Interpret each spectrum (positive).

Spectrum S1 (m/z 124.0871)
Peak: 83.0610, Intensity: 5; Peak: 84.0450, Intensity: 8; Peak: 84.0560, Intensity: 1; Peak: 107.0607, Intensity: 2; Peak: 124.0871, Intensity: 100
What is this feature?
Assigned ions: 107.0607 C6H7N2+, 84.0560 C3H6N3+, 83.0610 C4H7N2+. Composition C6H10N3+; not identified further. Retention time: 13.8 min.

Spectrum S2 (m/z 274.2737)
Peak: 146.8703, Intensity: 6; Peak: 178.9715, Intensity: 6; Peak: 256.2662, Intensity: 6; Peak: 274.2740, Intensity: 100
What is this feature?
Ion formula probably C16H36NO2+. Retention time: 13.8 min.

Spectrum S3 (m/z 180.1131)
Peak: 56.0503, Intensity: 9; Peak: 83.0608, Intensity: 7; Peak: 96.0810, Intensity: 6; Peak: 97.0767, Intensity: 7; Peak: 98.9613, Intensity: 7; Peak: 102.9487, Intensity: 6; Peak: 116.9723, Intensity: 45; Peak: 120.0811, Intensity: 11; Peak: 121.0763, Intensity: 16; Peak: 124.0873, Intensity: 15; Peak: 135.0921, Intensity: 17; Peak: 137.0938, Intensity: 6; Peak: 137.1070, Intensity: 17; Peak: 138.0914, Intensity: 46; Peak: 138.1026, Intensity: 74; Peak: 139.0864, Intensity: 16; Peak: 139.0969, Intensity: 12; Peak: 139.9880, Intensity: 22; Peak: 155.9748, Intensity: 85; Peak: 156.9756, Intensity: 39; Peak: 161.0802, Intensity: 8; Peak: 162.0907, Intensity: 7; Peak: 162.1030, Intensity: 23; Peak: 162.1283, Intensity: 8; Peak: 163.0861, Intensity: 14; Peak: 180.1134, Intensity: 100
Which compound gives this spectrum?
Fragment formulas: 162.1030 C9H12N3+, 138.1026 C7H12N3+, 138.0914 C8H12NO+, 137.1070 C8H13N2+, 135.0921 C8H11N2+, 121.0763 C7H9N2+. Ion C9H14N3O+, likely [M+H]+ of C9H13N3O; structure open. Retention time: 13.8 min.

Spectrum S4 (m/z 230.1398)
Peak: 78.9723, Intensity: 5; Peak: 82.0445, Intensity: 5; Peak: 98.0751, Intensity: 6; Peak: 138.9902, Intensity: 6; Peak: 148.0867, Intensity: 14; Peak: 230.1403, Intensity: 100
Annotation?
Composition C12H16N5+; not identified further. A better scan would help confirm this. Retention time: 13.7 min.

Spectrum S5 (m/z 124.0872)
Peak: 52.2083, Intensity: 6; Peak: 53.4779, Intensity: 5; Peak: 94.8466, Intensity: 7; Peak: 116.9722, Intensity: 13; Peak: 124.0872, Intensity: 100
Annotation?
Ion formula probably C6H10N3+. A better scan would help confirm this. Retention time: 11.5 min.

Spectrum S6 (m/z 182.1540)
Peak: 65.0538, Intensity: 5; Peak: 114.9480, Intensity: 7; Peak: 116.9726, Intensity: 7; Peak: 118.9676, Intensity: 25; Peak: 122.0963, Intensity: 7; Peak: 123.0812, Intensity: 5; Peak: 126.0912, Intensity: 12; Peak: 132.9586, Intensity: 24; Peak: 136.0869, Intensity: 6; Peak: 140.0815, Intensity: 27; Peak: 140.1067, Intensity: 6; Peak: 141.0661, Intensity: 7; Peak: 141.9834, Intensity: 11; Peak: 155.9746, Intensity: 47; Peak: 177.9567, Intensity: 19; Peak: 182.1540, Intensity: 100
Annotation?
Ion formula probably C11H20NO+. A better scan would help confirm this. Much of the strong signal is not assigned to this ion. Retention time: 13.8 min.

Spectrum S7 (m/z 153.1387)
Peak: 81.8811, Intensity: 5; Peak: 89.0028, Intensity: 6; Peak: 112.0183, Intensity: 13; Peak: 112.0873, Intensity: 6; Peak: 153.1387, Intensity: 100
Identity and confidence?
Ion formula probably C9H17N2+. Retention time: 13.7 min.

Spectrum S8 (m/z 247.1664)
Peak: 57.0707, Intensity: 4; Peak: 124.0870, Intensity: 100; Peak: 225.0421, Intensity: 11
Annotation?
Fragments: 124.0870 C6H10N3+, 57.0707 C4H9+. Ion formula probably C12H19N6+. Retention time: 10.6 min.

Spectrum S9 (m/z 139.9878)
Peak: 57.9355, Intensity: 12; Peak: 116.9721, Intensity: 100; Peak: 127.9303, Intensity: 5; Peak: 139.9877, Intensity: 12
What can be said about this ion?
Reads as inorganic or metal-containing ion. A better scan would help confirm this. Retention time: 10.9 min.

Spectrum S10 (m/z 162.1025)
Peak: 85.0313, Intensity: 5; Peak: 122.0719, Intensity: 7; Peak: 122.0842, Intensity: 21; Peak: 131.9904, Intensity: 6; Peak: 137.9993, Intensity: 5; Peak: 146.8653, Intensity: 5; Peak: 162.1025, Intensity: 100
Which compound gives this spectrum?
Ion C9H12N3+, likely [M+H]+ of C9H11N3; structure open. Retention time: 13.7 min.

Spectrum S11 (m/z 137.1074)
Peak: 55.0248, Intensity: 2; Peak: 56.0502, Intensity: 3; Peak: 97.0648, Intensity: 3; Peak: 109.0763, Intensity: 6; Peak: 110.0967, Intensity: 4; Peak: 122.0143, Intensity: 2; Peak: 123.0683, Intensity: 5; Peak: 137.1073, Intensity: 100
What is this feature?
Ion C8H13N2+, likely [M+H]+ of C8H12N2; structure open. A better scan would help confirm this. Retention time: 13.7 min.
Chance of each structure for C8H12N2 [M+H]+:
27% 2-ethyl-3,5-dimethylpyrazine, CCc1ncc(C)nc1C
8% N#CCN1C=CCCCC1 (in silico)
6% 1-ethyl-3,4-dihydro-2H-pyridine-5-carbonitrile, CCN1C=C(C#N)CCC1
59% other

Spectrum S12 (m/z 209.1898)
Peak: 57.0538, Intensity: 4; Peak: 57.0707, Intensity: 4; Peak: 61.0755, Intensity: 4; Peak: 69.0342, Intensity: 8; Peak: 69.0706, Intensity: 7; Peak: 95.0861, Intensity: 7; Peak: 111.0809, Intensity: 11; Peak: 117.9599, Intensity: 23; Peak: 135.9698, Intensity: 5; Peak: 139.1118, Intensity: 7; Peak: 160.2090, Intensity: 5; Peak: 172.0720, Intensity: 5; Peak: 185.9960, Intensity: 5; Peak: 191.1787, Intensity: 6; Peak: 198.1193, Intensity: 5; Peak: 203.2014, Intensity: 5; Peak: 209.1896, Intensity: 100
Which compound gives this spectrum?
Assigned ions: 111.0809 C7H11O+, 69.0342 C4H5O+. Ion formula probably C14H25O+. Retention time: 10.7 min.

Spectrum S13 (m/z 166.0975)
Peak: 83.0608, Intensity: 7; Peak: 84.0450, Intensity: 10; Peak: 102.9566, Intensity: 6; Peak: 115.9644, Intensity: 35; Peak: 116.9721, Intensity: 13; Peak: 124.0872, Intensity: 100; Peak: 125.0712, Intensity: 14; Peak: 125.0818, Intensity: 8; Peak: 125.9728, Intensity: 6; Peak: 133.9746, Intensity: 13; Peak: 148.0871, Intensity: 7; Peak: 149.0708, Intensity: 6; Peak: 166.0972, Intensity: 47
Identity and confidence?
Ion C8H12N3O+, likely [M+H]+ of C8H11N3O; structure open. A better scan would help confirm this. Retention time: 13.7 min.

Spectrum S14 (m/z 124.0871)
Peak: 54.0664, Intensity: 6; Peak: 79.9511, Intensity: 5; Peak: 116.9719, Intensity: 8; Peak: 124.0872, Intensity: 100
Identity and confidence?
Ion formula probably C6H10N3+. Retention time: 13.3 min.

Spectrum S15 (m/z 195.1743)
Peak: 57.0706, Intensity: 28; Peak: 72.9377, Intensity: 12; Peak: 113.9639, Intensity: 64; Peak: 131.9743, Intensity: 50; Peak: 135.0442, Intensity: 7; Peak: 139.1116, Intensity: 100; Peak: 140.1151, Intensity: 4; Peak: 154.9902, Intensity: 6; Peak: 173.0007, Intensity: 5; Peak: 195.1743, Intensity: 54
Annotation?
Ion C13H23O+, likely [M+H]+ of C13H22O; structure open. A better scan would help confirm this. Retention time: 10.5 min.

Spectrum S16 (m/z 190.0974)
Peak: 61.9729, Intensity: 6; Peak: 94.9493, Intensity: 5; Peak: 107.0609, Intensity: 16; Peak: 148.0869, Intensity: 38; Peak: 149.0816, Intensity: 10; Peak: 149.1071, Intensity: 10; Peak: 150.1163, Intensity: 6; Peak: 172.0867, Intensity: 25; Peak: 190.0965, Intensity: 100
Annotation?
Fragments: 172.0867 C10H10N3+, 148.0869 C8H10N3+, 107.0609 C6H7N2+. Ion C10H12N3O+, likely [M+H]+ of C10H11N3O; structure open. Retention time: 13.8 min.

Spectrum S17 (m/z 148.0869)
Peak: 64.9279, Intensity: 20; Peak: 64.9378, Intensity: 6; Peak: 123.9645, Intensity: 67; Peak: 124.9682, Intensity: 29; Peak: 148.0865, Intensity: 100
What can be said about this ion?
Ion formula probably C8H10N3+. A better scan would help confirm this. Retention time: 13.7 min.

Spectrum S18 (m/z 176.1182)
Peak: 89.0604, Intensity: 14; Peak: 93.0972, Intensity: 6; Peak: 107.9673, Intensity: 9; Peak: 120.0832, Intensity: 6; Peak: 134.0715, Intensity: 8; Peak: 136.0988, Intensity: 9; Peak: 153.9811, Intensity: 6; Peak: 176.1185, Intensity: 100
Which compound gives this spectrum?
Composition C10H14N3+; not identified further. A better scan would help confirm this. Retention time: 13.8 min.

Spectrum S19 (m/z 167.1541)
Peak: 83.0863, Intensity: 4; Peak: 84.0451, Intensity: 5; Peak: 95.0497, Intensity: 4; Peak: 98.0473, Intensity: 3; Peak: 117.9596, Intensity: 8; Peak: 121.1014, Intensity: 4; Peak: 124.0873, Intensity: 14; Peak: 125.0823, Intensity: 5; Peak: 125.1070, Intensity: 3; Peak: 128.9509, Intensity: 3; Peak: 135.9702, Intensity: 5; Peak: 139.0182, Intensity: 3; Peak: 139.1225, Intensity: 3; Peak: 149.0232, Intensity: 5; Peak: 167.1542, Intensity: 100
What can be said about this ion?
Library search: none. No formula scored well. Neutral losses: C2H4 to 139.1225, C3H6 to 125.1070. Retention time: 10.7 min.

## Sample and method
Source given for the study: Rattus norvegicus
MS platform: Q Exactive
Method: wash method
Project: ONR Primary - Stool and Plasma
